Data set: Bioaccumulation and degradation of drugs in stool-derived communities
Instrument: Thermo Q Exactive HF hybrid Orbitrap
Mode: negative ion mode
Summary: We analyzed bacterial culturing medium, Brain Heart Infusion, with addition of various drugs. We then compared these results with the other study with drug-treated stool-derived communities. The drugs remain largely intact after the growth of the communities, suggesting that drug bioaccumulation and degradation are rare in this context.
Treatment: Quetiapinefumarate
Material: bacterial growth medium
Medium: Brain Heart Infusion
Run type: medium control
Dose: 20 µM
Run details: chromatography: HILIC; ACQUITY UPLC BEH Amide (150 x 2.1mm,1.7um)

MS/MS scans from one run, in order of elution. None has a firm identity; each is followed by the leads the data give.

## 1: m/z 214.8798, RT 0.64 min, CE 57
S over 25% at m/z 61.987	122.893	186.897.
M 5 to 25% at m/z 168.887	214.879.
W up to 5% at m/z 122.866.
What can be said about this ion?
Likely inorganic or metal-containing ion. Estimated probability 0.80.

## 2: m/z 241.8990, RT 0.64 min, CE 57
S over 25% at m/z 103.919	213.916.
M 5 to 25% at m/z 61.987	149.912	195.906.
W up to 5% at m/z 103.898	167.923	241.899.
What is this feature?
Likely inorganic or metal-containing ion. Estimated probability 0.80.

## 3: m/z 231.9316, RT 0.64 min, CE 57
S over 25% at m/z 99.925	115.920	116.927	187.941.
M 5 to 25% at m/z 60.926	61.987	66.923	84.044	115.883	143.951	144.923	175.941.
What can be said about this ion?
Likely inorganic or metal-containing ion. Estimated probability 0.80.

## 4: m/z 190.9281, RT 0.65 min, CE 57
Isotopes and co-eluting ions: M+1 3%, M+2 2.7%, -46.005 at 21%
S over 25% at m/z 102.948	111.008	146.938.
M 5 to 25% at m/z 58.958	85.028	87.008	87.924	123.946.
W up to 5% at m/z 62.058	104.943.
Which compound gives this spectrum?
Likely inorganic or metal-containing ion. Estimated probability 0.80.

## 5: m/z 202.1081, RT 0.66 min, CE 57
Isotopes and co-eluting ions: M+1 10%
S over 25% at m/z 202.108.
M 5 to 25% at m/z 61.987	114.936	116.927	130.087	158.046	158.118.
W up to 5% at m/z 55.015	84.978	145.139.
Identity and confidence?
Tentative composition C9H16NO4-. This scan alone may not settle the call. Estimated probability 0.87.
Peaks:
130.087 = C6H12NO2- (loss of C3H4O2)
158.046 = C6H8NO4- (loss of C3H8)
158.118 = C8H16NO2- (loss of CO2)
202.108 = precursor

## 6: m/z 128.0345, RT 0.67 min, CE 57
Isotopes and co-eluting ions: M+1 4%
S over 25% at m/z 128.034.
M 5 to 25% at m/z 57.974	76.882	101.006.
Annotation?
Tentative composition C5H6NO3-.

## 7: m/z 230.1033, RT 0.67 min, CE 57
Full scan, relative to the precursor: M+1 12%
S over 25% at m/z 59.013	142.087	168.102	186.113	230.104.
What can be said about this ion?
C10H16NO5-; most likely C10H17NO5 as [M-H]-. No structure assigned. Estimated probability 0.90.
Peaks:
59.013 = C2H3O2- (loss of C8H13NO3)
142.087 = C7H12NO2- (loss of C3H4O3)
168.102 = C9H14NO2- (loss of CH2O3)
186.113 = C9H16NO3- (loss of CO2)
230.104 = precursor

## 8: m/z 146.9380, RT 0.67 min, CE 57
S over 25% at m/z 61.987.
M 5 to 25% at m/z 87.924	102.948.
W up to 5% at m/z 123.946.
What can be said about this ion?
Likely inorganic or metal-containing ion. This scan alone may not settle the call. Estimated probability 0.78. The spectrum may be mixed.

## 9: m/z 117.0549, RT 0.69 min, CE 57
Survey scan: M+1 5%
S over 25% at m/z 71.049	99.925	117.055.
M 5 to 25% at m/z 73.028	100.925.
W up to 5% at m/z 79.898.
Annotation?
Composition C5H9O3-; not identified further.

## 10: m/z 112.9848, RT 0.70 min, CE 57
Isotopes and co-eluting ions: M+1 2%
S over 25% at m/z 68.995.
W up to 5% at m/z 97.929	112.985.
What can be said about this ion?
Likely Trifluoroacetic acid, O=C(O)C(F)(F)F (C2HF3O2, [M-H]-). Estimated probability 0.82.
Peaks:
68.995 = CF3- (loss of CO2)
112.985 = precursor
Structure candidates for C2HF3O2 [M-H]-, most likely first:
0.82 Trifluoroacetic acid, O=C(O)C(F)(F)F
0.18 none of these

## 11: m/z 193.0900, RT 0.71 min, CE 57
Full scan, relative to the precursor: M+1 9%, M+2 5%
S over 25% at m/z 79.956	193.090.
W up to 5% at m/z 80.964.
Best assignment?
Tentative composition C8H17O3S-. Estimated probability 0.61.
Peaks:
80.964 = HO3S- (loss of C8H16)
193.090 = precursor
Structure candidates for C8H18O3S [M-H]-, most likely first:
0.30 octane-1-sulfonic acid, CCCCCCCCS(=O)(=O)O
0.70 none of these

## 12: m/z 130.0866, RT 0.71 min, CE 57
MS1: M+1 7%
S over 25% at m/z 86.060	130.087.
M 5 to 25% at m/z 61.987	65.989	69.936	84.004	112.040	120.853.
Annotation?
Tentative composition C6H12NO2-.

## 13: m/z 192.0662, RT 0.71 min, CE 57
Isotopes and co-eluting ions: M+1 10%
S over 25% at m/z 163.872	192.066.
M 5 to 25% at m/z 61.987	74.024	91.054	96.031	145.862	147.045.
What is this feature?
Composition C10H10NO3-; not identified further. Estimated probability 0.99.
Peaks:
74.024 = C2H4NO2- (loss of C8H6O)
91.054 = C7H7- (loss of C3H3NO3)
147.045 = C9H7O2- (loss of CH3NO)
192.066 = precursor

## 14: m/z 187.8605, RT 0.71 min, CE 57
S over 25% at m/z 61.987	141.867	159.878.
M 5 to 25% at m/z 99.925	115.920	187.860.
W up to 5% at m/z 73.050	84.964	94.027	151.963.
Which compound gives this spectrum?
Likely inorganic or metal-containing ion. Estimated probability 0.80.

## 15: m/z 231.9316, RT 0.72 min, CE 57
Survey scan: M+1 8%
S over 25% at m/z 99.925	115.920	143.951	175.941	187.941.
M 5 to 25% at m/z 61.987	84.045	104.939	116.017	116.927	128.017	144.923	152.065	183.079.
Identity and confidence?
Likely inorganic or metal-containing ion. Estimated probability 0.80.

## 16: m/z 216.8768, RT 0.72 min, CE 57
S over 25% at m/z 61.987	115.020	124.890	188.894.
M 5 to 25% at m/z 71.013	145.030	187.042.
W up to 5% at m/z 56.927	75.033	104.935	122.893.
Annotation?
Likely inorganic or metal-containing ion. Estimated probability 0.80.

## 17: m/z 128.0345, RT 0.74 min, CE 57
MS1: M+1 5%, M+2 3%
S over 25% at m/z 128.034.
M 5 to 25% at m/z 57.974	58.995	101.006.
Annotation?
Composition C5H6NO3-; not identified further. This scan alone may not settle the call.

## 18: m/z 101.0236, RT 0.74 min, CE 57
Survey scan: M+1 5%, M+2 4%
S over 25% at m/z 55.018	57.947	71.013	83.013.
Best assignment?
Tentative composition C4H5O3-. Estimated probability 0.87.
Peaks:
55.018 = C3H3O- (loss of CH2O2)
71.013 = C3H3O2- (loss of CH2O)
83.013 = C4H3O2- (loss of H2O)

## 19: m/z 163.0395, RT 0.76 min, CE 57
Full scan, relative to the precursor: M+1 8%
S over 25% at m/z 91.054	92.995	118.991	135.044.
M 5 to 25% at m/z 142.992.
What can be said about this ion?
C9H7O3-; most likely C9H8O3 as [M-H]-. No structure assigned. Estimated probability 0.78.
Peaks:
91.054 = C7H7- (loss of C2O3)
135.044 = C8H7O2- (loss of CO)
Structure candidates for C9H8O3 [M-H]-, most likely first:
0.14 Phenylpyruvic acid, O=C(O)C(=O)Cc1ccccc1
0.03 3-ethenyl-4-[(Z)-prop-1-enyl]furan-2,5-dione, C=CC1=C(C=CC)C(=O)OC1=O
0.83 none of these

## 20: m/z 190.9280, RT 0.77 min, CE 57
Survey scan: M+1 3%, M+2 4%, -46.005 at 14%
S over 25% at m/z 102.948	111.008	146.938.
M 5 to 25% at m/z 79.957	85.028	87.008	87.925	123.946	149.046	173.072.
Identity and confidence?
Likely inorganic or metal-containing ion. Estimated probability 0.80.

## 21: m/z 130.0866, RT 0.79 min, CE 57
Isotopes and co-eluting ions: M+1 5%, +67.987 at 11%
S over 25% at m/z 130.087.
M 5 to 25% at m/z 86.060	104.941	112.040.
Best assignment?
Tentative composition C6H12NO2-.

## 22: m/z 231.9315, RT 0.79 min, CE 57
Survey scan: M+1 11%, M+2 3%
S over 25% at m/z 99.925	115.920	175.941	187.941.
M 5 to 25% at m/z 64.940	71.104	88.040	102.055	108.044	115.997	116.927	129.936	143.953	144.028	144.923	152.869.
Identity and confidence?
Likely inorganic or metal-containing ion. Estimated probability 0.80.

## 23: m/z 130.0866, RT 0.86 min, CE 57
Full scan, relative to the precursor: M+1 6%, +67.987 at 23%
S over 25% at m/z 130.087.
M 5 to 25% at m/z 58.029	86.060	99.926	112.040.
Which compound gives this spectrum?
C6H12NO2-; most likely C6H13NO2 as [M-H]-. No structure assigned. Estimated probability 0.85.
Peaks:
58.029 = C2H4NO- (loss of C4H8O)
86.060 = C4H8NO- (loss of C2H4O)
130.087 = precursor

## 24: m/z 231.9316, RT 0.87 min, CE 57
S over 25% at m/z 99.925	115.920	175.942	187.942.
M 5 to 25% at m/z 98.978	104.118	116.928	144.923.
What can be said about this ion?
Likely inorganic or metal-containing ion. Estimated probability 0.80.

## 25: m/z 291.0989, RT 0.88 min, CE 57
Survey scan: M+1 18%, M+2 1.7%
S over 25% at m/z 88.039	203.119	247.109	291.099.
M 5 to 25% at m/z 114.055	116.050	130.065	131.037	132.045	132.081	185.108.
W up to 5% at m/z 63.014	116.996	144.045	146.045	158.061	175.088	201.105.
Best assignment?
Tentative composition C14H15N2O5-. Estimated probability 0.56.
Peaks:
88.039 = C3H6NO2-
114.055 = C5H8NO2- (loss of C9H7NO3)
116.050 = C8H6N- (loss of C6H9NO5)
130.065 = C9H8N- (loss of C5H7NO5)
132.045 = C8H6NO- (loss of C6H9NO4)
132.081 = C9H10N- (loss of C5H5NO5)
144.045 = C9H6NO- (loss of C5H9NO4)
146.045 = C5H8NO4- (loss of C9H7NO)
158.061 = C10H8NO- (loss of C4H7NO4)
175.088 = C10H11N2O- (loss of C4H4O4)
185.108 = C12H13N2- (loss of C2H2O5)
203.119 = C12H15N2O- (loss of C2O4)
247.109 = C13H15N2O3- (loss of CO2)
291.099 = precursor
